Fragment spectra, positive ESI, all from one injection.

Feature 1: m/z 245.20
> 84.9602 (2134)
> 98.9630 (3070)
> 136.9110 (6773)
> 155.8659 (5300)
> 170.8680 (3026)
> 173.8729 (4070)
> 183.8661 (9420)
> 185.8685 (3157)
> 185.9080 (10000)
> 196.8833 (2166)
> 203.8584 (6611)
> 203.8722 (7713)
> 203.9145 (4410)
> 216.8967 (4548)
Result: Likely inorganic or metal-containing ion. This scan alone may not settle the call. Estimated probability 0.78. It comes off at 19.4 min.

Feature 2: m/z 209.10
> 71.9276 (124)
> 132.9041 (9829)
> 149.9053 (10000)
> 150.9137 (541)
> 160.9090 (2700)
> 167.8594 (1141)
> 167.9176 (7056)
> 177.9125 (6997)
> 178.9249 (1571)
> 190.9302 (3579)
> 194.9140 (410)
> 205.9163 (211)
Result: Likely inorganic or metal-containing ion. Estimated probability 0.80. It comes off at 19.4 min.

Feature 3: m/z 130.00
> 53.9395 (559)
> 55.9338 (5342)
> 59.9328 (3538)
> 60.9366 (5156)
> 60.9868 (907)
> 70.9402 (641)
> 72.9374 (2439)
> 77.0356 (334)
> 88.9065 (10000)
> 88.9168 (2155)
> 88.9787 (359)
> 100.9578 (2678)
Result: Likely inorganic or metal-containing ion. Estimated probability 0.80. It comes off at 19.4 min.

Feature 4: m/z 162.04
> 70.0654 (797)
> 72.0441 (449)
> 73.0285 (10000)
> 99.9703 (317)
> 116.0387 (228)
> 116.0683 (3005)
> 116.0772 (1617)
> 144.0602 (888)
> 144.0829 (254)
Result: No confident formula. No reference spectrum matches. It comes off at 19.4 min.

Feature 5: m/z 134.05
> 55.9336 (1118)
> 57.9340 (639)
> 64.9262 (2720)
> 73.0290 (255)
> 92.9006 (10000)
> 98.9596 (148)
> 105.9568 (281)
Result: Likely inorganic or metal-containing ion. Estimated probability 0.80. It comes off at 19.4 min.

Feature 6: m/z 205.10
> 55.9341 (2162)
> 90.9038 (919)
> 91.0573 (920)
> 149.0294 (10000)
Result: Likely inorganic or metal-containing ion. This scan alone may not settle the call. Estimated probability 0.78. It comes off at 19.4 min.

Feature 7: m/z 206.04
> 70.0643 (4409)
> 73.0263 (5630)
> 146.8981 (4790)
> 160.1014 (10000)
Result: Likely inorganic or metal-containing ion. This scan alone may not settle the call. Estimated probability 0.78. It comes off at 19.4 min.

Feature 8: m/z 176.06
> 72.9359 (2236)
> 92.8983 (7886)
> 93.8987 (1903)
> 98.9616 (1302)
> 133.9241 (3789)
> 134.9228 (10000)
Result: Likely inorganic or metal-containing ion. This scan alone may not settle the call. Estimated probability 0.78. It comes off at 19.4 min.

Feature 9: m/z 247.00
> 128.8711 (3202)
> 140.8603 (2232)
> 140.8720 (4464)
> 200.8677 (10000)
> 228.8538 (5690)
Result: Likely inorganic or metal-containing ion. This scan alone may not settle the call. Estimated probability 0.78. It comes off at 19.4 min.

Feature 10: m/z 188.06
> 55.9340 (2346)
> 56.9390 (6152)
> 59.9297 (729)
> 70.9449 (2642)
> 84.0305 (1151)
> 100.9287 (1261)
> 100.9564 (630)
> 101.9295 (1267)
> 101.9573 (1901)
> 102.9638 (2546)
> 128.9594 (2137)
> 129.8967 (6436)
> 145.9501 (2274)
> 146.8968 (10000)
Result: Likely inorganic or metal-containing ion. This scan alone may not settle the call. Estimated probability 0.78. It comes off at 19.4 min.

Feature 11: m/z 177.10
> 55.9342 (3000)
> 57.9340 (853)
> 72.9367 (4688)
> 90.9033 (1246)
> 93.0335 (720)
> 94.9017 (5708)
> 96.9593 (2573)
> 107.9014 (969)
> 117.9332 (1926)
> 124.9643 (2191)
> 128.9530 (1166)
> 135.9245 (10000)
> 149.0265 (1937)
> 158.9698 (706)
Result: Likely inorganic or metal-containing ion. This scan alone may not settle the call. Estimated probability 0.78. It comes off at 19.4 min.

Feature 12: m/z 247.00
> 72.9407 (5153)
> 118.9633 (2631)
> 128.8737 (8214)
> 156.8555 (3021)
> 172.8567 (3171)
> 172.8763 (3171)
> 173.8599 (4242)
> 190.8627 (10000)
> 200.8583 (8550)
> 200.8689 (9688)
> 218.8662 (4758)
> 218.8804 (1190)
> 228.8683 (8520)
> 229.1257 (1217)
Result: Likely inorganic or metal-containing ion. This scan alone may not settle the call. Estimated probability 0.78. It comes off at 19.4 min.

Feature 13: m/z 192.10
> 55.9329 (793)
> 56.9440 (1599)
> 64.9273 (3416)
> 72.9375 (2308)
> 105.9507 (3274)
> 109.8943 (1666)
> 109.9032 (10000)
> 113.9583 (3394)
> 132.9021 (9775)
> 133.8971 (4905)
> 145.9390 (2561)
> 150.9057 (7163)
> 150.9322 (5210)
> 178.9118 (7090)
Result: Likely inorganic or metal-containing ion. Estimated probability 0.80. It comes off at 19.4 min.

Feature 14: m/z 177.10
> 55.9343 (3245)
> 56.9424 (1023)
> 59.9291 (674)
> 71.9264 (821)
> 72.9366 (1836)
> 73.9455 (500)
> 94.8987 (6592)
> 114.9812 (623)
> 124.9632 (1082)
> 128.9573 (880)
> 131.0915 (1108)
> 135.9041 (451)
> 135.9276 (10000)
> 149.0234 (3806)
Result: Likely inorganic or metal-containing ion. This scan alone may not settle the call. Estimated probability 0.78. It comes off at 19.3 min.

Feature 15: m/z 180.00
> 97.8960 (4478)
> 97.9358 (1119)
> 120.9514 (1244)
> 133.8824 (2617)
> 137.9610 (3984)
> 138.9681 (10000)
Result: Likely inorganic or metal-containing ion. This scan alone may not settle the call. Estimated probability 0.78. It comes off at 19.4 min.

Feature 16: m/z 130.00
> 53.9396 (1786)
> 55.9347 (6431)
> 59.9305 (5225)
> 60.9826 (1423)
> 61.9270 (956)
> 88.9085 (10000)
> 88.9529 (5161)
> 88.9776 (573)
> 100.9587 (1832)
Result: Likely inorganic or metal-containing ion. Estimated probability 0.80. It comes off at 19.4 min.

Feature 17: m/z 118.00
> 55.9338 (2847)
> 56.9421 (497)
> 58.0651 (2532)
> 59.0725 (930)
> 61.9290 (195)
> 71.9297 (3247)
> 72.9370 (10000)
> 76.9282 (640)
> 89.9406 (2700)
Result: Likely inorganic or metal-containing ion. Estimated probability 0.80. It comes off at 19.4 min.

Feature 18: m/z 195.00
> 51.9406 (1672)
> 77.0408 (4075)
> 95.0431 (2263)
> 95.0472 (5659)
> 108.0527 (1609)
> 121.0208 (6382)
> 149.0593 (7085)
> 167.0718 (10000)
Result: Likely inorganic or metal-containing ion. This scan alone may not settle the call. Estimated probability 0.78. It comes off at 19.4 min.

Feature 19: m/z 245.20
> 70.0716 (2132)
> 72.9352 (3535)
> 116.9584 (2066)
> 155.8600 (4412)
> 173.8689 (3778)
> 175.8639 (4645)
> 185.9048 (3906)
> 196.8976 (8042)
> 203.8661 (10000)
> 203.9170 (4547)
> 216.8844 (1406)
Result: Likely inorganic or metal-containing ion. This scan alone may not settle the call. Estimated probability 0.78. It comes off at 19.4 min.

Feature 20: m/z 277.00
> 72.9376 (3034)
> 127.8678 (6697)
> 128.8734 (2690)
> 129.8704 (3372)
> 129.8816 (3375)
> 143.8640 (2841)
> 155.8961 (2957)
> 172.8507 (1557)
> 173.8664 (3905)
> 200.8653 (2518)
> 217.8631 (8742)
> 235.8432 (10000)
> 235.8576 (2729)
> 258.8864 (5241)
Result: Likely inorganic or metal-containing ion. This scan alone may not settle the call. Estimated probability 0.78. It comes off at 19.4 min.

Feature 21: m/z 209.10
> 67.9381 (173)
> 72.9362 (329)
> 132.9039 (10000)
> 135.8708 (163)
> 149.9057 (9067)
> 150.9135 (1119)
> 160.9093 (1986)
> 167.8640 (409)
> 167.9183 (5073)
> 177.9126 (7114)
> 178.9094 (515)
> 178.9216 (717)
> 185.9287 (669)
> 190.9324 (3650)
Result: Likely inorganic or metal-containing ion. Estimated probability 0.80. It comes off at 19.4 min.

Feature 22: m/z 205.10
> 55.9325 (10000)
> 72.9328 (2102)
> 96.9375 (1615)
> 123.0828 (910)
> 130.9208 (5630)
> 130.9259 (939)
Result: Likely inorganic or metal-containing ion. This scan alone may not settle the call. Estimated probability 0.78. It comes off at 19.4 min.

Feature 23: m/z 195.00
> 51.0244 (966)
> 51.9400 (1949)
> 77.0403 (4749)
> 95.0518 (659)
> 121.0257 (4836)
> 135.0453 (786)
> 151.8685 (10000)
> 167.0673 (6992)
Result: Likely inorganic or metal-containing ion. This scan alone may not settle the call. Estimated probability 0.78. It comes off at 19.4 min.

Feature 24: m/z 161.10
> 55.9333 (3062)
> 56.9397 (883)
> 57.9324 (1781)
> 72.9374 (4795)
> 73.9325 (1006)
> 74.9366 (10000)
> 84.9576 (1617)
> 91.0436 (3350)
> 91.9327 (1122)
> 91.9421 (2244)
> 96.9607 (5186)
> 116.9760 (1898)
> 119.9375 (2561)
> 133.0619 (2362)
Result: Likely inorganic or metal-containing ion. This scan alone may not settle the call. Estimated probability 0.78. The spectrum may be mixed. It comes off at 19.4 min.

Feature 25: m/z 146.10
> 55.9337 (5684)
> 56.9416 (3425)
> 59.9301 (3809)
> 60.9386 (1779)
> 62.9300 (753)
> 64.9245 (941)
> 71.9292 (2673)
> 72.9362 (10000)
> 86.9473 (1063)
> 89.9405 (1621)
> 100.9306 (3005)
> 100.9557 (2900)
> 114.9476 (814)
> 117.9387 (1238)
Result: Likely inorganic or metal-containing ion. Estimated probability 0.80. It comes off at 19.4 min.

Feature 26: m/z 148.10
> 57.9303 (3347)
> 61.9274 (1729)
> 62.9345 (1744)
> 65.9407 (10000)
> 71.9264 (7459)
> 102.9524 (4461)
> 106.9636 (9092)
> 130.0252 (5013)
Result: Likely inorganic or metal-containing ion. This scan alone may not settle the call. Estimated probability 0.78. It comes off at 19.4 min.

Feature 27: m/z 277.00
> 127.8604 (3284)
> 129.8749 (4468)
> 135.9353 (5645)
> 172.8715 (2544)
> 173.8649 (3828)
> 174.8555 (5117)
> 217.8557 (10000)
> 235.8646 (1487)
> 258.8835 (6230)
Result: Likely inorganic or metal-containing ion. This scan alone may not settle the call. Estimated probability 0.78. It comes off at 19.4 min.

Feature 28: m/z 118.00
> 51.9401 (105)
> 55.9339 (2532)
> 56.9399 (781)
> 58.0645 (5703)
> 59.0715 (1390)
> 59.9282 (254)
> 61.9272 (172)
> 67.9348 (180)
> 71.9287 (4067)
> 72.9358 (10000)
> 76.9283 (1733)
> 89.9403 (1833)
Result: Likely inorganic or metal-containing ion. Estimated probability 0.80. It comes off at 19.3 min.

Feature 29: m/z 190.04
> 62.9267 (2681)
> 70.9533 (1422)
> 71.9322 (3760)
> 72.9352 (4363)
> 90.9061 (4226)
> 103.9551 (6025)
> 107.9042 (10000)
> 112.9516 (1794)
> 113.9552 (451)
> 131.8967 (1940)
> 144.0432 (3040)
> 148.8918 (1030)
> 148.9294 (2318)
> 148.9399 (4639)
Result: Likely inorganic or metal-containing ion. Estimated probability 0.80. It comes off at 19.4 min.

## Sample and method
MS platform: ABI Sciex 5600 TripleTOF
Run type: standard
Run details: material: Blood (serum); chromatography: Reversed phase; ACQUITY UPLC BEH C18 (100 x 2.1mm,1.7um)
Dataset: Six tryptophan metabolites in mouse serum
